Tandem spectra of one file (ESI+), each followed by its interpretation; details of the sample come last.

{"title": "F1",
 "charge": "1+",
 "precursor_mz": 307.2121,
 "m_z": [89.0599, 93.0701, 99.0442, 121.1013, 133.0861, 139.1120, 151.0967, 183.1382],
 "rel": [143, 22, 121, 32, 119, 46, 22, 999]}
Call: Likely formula C15H30O6 ([M+H]+, ion C15H31O6+). Some main peaks are unassigned, so the spectrum may be mixed. Eluted at 7.6 min.

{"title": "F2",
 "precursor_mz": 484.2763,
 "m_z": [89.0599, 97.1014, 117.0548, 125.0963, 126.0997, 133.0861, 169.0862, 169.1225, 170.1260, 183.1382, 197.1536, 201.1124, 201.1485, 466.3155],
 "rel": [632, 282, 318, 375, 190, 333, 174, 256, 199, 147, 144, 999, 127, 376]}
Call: Likely formula C21H38O11 ([M+NH4]+, ion C21H42NO11+). This scan alone may not settle the call. Confidence 0.83. Eluted at 7.6 min.
Assigned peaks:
201.1485 C11H21O3+
201.1124 C10H17O4+
197.1536 C12H21O2+
183.1382 C11H19O2+
169.1225 C10H17O2+
169.0862 C9H13O3+
125.0963 C8H13O+
117.0548 C5H9O3+
97.1014 C7H13+
89.0599 C4H9O2+

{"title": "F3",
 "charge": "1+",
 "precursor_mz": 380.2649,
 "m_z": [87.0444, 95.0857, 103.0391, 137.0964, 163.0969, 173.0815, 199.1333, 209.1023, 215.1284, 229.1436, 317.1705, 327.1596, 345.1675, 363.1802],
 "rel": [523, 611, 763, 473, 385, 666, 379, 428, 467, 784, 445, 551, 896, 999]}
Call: Low-mass fragments fit 173.0815 C8H13O4+, 163.0969 C7H15O4+, 137.0964 C9H13O+, 103.0391 C4H7O3+, 95.0857 C7H11+, 87.0444 C4H7O2+. No formula scored well. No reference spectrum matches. Eluted at 7.6 min.

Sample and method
Source given for the study: environmental samples
Instrument: Q Exactive
Material: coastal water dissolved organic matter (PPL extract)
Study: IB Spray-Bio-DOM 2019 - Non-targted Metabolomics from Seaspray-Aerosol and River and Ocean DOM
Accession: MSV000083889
